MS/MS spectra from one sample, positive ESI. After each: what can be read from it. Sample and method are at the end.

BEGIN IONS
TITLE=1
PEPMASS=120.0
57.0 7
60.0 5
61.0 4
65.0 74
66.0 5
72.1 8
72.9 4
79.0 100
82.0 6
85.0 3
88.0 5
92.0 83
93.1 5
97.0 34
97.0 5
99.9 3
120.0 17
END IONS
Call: Ion C7H6NO+, likely [M+H]+ of C7H5NO; structure open. RT 673 s.
Structure candidates for C7H5NO [M+H]+, most likely first: 2-Hydroxybenzonitrile, N#Cc1ccccc1O 0.11 | Benzoxazole, c1ccc2ocnc2c1 0.11 | Anthranil, c1ccc2nocc2c1 0.05 | none of these 0.73

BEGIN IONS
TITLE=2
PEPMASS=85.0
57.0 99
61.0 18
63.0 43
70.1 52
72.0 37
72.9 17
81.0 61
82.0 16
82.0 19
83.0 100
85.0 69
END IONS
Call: Reads as inorganic or metal-containing ion. RT 730 s.

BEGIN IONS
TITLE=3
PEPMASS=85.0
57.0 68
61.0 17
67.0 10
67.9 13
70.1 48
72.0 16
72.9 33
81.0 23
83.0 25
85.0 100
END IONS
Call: Reads as inorganic or metal-containing ion. RT 759 s.

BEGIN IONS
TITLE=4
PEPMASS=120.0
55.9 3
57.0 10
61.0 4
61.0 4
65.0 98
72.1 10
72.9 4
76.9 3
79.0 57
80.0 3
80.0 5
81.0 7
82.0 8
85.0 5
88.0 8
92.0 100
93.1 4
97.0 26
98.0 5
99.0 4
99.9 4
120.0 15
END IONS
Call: Ion C7H6NO+, likely [M+H-H2O]+ of C7H7NO2; structure open. A better scan would help confirm this. RT 764 s.
Structure candidates for C7H7NO2 [M+H-H2O]+, most likely first: 2-Aminobenzoic acid, Nc1ccccc1C(=O)O 0.44 | 2-Pyridylacetic acid, O=C(O)Cc1ccccn1 0.04 | none of these 0.52

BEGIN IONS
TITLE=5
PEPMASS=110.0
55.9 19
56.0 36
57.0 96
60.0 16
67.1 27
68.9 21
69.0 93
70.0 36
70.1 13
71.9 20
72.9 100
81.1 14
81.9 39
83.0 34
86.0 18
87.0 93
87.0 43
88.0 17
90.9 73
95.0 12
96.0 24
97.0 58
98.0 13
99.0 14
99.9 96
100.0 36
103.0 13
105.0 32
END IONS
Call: Reads as inorganic or metal-containing ion. A better scan would help confirm this. RT 780 s.

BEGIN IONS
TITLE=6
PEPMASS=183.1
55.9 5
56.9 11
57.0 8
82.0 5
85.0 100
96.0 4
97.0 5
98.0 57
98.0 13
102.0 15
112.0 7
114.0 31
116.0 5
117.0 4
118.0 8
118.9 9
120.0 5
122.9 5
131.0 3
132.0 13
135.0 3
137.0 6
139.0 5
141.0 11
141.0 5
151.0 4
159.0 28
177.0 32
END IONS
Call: Reads as inorganic or metal-containing ion. RT 809 s.

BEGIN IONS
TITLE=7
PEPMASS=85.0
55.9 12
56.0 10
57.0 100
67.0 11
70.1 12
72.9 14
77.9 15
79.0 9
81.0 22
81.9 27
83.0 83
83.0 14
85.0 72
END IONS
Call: Reads as inorganic or metal-containing ion. RT 815 s.

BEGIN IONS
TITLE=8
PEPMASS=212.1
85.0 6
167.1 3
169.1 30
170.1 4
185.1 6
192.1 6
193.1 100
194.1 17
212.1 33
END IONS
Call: Tentatively 1-acetyl beta carboline, CC(=O)c1nccc2c1[nH]c1ccccc12 (C13H10N2O, [M+H]+). The selected precursor is its M+1 isotope peak. RT 848 s.

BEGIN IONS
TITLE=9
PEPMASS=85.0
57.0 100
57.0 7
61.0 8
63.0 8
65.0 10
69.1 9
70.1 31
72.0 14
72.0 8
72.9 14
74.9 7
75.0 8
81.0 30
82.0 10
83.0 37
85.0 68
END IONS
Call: Reads as inorganic or metal-containing ion. RT 857 s.

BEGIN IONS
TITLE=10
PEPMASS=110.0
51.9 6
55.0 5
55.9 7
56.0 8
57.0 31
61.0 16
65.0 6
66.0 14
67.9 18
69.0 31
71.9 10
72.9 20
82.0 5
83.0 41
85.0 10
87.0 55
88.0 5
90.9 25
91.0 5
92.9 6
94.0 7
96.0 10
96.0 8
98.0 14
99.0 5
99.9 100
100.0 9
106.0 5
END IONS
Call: Reads as inorganic or metal-containing ion. RT 931 s.

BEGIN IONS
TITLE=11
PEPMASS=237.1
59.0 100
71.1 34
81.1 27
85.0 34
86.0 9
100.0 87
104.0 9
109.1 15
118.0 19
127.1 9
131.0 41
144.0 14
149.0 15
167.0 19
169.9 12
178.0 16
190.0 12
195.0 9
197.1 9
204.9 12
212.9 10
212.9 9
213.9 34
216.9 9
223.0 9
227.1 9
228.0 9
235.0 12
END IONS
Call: Ion formula C14H9N2O2+; adduct and structure open. A better scan would help confirm this. RT 937 s.

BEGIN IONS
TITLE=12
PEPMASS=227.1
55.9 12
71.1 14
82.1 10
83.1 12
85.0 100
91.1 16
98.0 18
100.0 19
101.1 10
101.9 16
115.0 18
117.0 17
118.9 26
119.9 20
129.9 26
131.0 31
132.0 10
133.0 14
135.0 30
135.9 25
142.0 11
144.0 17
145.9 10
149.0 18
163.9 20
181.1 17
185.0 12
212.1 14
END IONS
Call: Tentative composition C10H20NaO4+. A better scan would help confirm this. RT 946 s.

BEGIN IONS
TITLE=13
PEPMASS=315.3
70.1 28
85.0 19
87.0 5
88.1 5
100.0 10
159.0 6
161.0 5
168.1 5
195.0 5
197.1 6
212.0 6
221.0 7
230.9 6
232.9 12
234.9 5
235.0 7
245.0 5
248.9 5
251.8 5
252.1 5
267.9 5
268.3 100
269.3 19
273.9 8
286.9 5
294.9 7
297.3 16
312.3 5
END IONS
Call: Ion formula C18H39N2O2+; adduct and structure open. A better scan would help confirm this. RT 998 s.

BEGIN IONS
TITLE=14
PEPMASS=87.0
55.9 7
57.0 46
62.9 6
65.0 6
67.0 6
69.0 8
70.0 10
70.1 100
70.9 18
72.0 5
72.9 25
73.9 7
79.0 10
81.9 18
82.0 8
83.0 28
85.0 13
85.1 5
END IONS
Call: Reads as inorganic or metal-containing ion. RT 1019 s.

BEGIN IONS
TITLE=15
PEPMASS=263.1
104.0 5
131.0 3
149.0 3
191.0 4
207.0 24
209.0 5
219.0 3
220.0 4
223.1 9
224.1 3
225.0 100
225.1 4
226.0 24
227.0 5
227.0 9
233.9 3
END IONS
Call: Reads as siloxane background ion. RT 1032 s.

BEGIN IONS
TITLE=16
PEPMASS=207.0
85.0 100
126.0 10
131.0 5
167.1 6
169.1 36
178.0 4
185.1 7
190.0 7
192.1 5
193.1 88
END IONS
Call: Likely calcium adduct ion: CaC9H11O3+. RT 1033 s.

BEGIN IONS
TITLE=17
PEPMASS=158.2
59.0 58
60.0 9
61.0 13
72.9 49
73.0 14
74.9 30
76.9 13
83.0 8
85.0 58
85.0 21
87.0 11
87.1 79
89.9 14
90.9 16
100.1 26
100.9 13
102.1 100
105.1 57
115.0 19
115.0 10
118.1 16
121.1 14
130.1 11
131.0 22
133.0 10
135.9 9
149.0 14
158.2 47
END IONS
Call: Tentative composition C9H20NO+. RT 1051 s.

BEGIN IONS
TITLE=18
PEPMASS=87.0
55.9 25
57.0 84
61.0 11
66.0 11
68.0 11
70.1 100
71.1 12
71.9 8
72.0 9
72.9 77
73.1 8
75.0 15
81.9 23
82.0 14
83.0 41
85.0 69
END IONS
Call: Reads as inorganic or metal-containing ion. RT 1057 s.

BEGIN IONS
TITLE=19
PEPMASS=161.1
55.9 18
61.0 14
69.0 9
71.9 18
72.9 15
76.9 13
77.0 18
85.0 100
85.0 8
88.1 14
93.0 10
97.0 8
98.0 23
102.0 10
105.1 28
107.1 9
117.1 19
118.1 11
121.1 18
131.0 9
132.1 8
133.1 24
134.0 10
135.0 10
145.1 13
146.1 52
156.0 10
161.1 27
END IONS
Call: Tentative composition C11H13O+. A better scan would help confirm this. RT 1115 s.

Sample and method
Acquired on: maXis
Run type: blank
Title: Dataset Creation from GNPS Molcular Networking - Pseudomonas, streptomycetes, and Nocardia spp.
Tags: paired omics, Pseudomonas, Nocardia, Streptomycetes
